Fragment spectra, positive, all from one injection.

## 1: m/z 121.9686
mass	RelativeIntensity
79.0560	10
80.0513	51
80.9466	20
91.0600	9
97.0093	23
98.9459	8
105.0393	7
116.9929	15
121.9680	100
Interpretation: Formula: undetermined. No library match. Eluted at 94 s.

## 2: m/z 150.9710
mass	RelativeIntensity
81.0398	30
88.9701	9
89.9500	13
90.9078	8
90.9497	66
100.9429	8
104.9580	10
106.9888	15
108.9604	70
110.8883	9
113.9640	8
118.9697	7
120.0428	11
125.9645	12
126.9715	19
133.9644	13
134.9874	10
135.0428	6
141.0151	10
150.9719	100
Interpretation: Mass differences fit C2H2O to 108.9604, C2H4O2 to 90.9497. Formula: undetermined. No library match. Eluted at 97 s.

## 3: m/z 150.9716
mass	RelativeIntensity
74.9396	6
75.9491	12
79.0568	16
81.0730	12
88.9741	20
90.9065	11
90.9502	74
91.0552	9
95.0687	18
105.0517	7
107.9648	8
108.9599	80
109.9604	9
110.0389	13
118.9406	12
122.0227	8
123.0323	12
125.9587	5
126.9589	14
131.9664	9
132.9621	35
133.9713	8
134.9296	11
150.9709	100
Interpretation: Mass differences fit H2O to 132.9621, C2H2O to 108.9599, HNCO to 107.9648, C2H4O2 to 90.9502. Formula: undetermined. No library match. Eluted at 98 s.

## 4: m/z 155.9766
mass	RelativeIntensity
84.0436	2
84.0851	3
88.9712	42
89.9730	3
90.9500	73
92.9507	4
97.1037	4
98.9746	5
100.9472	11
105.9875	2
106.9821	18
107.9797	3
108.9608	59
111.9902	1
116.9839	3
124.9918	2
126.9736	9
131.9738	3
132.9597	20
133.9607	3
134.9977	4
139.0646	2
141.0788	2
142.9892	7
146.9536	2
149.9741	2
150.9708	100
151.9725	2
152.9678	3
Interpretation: Reads as inorganic or metal-containing ion. Eluted at 94 s.

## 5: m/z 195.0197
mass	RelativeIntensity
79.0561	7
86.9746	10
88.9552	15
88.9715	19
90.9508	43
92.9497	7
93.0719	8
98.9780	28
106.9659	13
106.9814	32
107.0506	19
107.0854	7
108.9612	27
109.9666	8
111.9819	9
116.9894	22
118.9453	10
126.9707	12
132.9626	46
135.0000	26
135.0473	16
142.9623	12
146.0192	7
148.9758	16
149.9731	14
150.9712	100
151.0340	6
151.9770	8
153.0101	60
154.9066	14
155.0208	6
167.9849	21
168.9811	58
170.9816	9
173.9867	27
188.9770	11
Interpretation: Reads as inorganic or metal-containing ion. Eluted at 93 s.

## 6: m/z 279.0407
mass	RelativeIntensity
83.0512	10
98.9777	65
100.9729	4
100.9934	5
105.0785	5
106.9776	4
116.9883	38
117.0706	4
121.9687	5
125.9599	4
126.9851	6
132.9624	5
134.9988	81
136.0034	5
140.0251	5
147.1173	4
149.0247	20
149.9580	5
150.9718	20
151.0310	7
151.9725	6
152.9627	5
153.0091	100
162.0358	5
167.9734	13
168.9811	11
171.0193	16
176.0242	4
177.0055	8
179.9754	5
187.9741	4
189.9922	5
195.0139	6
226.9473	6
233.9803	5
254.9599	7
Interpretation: Mass differences fit C6H10O5 to 116.9883, C6H12O6 to 98.9777. Formula: undetermined. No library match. Eluted at 96 s.

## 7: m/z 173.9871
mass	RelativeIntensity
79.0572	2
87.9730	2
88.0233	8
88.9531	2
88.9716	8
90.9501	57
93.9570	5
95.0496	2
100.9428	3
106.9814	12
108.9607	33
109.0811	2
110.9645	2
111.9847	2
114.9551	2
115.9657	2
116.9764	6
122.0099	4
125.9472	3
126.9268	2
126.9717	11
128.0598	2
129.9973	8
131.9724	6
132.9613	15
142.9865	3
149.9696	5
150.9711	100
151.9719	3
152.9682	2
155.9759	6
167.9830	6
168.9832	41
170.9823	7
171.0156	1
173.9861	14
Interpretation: Reads as inorganic or metal-containing ion. Eluted at 93 s.

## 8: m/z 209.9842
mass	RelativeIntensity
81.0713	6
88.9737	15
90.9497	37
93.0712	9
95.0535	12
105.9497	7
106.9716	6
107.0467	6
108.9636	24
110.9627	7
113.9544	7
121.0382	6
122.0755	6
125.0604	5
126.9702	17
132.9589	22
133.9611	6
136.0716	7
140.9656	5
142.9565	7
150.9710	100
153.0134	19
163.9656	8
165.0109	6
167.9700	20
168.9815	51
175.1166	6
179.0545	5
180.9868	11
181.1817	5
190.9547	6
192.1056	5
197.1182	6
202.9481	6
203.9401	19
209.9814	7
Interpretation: Formula: undetermined. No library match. Eluted at 98 s.

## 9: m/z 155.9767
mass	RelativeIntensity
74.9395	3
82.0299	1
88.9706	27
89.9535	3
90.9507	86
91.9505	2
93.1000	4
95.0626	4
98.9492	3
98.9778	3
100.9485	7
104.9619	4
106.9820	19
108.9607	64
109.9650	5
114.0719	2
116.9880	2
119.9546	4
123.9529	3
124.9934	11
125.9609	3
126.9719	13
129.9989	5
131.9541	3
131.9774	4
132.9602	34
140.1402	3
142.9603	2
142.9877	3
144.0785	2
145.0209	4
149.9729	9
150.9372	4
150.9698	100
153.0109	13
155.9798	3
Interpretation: Reads as inorganic or metal-containing ion. Eluted at 95 s.

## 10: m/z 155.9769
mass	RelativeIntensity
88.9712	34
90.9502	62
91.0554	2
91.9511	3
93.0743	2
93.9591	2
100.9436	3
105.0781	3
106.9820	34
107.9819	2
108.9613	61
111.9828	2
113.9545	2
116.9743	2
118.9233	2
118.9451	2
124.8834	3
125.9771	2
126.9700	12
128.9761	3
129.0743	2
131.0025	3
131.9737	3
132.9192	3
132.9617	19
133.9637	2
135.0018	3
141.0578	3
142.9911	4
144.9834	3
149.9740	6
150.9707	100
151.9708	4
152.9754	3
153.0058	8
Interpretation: Reads as inorganic or metal-containing ion. Eluted at 97 s.

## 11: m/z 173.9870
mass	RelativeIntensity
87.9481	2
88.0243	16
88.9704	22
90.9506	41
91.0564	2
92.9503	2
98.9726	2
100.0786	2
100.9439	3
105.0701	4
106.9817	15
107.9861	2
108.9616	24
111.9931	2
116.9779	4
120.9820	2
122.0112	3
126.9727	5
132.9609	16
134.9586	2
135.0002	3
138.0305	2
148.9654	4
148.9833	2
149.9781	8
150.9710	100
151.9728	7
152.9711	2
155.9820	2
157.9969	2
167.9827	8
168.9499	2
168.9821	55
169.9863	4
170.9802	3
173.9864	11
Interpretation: Reads as inorganic or metal-containing ion. Eluted at 97 s.

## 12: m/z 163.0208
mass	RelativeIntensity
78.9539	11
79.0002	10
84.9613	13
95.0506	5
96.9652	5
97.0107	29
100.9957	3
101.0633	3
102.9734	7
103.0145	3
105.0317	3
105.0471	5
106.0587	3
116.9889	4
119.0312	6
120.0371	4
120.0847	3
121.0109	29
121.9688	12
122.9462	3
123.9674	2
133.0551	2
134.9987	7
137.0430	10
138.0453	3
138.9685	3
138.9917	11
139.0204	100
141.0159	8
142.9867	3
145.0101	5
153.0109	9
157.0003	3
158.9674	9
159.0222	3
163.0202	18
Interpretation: Mass differences fit C2H2O to 121.0109. Ranked ion formulas (unconfirmed): C9H7OS+ 0.18. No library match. Eluted at 94 s.

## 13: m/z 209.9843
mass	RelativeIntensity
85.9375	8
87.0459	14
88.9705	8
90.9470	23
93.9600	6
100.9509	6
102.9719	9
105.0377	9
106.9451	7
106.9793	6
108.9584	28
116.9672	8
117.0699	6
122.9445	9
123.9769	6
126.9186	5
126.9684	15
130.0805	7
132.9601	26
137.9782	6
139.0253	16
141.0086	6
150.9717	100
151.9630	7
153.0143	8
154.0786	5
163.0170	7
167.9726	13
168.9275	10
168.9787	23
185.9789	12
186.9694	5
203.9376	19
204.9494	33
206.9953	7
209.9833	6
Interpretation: Mass differences fit C2H2O to 167.9726. Formula: undetermined. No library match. Eluted at 96 s.

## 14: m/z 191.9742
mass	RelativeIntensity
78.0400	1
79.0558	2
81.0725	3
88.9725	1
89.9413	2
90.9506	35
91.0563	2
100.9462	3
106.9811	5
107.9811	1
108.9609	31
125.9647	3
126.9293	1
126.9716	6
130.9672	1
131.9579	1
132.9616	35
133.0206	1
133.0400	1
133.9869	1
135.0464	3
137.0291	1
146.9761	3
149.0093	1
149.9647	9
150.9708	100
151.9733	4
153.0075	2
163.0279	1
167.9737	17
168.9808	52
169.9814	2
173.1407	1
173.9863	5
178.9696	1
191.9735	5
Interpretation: Reads as inorganic or metal-containing ion. Eluted at 97 s.

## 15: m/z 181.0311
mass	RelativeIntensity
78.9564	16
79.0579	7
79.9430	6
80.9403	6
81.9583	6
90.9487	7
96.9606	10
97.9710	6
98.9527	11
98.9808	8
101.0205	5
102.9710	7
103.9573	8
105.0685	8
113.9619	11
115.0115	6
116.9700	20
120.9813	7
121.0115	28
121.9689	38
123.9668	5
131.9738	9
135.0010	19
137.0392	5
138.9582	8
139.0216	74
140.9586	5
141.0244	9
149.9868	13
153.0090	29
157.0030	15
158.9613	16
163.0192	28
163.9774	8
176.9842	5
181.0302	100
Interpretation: Mass differences fit H2O to 163.0192, C2H2O to 139.0216, C2H4O2 to 121.0115. Formula: undetermined. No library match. Eluted at 94 s.

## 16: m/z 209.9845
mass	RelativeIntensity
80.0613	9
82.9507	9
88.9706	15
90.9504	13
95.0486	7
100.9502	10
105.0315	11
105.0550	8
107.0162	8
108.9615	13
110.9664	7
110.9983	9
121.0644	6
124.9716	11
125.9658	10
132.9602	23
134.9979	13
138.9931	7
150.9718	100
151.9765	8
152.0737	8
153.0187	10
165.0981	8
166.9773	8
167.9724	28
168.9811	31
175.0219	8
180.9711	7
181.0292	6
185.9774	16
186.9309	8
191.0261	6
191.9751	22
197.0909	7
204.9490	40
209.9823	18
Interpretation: Mass differences fit H2O to 191.9751, C2H2O to 167.9724. Formula: undetermined. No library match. Eluted at 94 s.

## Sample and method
Organisms in the study include: Mus musculus, Leishmania major
Acquired on: maXis
Dataset: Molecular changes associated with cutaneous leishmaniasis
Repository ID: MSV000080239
